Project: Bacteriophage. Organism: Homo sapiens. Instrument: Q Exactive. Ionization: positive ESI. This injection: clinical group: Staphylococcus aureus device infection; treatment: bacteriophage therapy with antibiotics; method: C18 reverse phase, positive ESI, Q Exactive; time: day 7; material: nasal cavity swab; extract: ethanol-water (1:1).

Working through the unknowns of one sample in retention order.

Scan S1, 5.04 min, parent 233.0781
  81.0700 61 [C6H9+]
  93.0697 81 [C7H9+]
  95.0854 127 [C7H11+]
  107.0856 71 [C8H11+]
  119.0858 69 [C9H11+]
  121.1013 181 [C9H13+]
  135.1168 115
  147.1172 59
  173.1322 67
  233.0787 1000 [precursor]
What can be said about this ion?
C11H14NaO4+; most likely C11H14O4 as [M+Na]+. No structure assigned.

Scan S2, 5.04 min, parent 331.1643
  95.0854 25 [C7H11+]
  121.1011 21 [C9H13+]
  144.9663 24 [C2H3NaO4P+]
  177.0287 164 [C4H11NaO4P+]
  197.0122 30
  201.0280 53 [C6H11NaO4P+]
  218.9574 20
  219.0392 190 [C6H13NaO5P+]
  275.1020 419 [C10H21NaO5P+ (loss of C4H8)]
  331.1630 1000 [precursor]
Annotation?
C14H29NaO5P+; most likely C14H29O5P as [M+Na]+. No structure assigned.
Structure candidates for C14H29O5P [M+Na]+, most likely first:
- butyl 2-dibutoxyphosphorylacetate, CCCCOC(=O)CP(=O)(OCCCC)OCCCC (27%)
- not listed (73%)

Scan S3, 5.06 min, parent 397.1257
  81.0700 32
  95.0854 33
  97.1006 32
  105.0335 450 [C7H5O+]
  107.0857 29
  125.0962 47 [C8H13O+]
  163.0753 372 [C10H11O2+]
  189.1122 31
  231.0630 569 [C11H12NaO4+]
  245.0785 1000 [C12H14NaO4+]
Which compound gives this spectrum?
C20H22NaO7+; most likely C20H22O7 as [M+Na]+. No structure assigned.

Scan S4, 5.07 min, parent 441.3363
  89.0597 544
  95.0855 554 [C7H11+]
  109.1012 603 [C8H13+]
  151.0392 377 [C8H7O3+]
  180.9893 468
  182.9937 588
  229.0744 571
  267.1208 647
  381.1880 799
  441.3397 1000 [precursor]
Annotation?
Best ion formula, uncertain: C29H45O3+.

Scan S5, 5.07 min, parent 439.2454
  55.0547 74 [C4H7+]
  152.9946 172 [C3H6O5P+]
  162.9791 193 [C4H4O5P+]
  180.9896 1000 [C4H6O6P+]
  199.0000 67 [C4H8O7P+]
  235.0369 161 [C8H12O6P+]
  237.0523 116 [C8H14O6P+]
  255.0620 34
  291.0984 28
  311.1255 68 [C12H24O7P+]
What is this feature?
C20H40O8P+; most likely C20H39O8P as [M+H]+. No structure assigned.
Structure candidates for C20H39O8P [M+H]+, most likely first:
- CCCCOC(=O)C(CC(=O)OCCCCO)P(=O)(OCCCC)OCCCC (in silico) (12%)
- CCCCOC(=O)C(CC(=O)OCC(O)CC)P(=O)(OCCCC)OCCCC (in silico) (3%)
- not listed (85%)

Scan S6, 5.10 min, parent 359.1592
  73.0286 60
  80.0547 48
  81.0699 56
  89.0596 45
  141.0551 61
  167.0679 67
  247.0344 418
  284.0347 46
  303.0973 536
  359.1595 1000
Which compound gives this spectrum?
Neutral losses: C4H8 to 303.0973. Fragments with one fitting formula: 141.0551 C7H9O3+, 89.0596 C4H9O2+, 81.0699 C6H9+, 73.0286 C3H5O2+. Tentative formulas, best first: C19H23N2O5+ 0.34; C15H29NaO6P+ 0.29.

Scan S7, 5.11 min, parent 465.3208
  81.0701 259 [C6H9+]
  93.0696 239 [C7H9+]
  95.0854 283 [C7H11+]
  123.0804 340 [C8H11O+]
  125.0961 255 [C8H13O+]
  401.3049 288 [C26H41O3+ (loss of CH2O2 + H2O)]
  411.2909 332
  419.1789 352
  429.2997 840 [C27H41O4+ (loss of 2 H2O)]
  447.3130 1000
Annotation?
Ion formula C27H45O6+; adduct and structure open.

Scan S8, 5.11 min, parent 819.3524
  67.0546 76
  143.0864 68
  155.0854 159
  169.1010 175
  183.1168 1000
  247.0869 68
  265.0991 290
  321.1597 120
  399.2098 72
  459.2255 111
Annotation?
Fragments with one fitting formula: 169.1010 C13H13+, 155.0854 C12H11+, 67.0546 C5H7+.
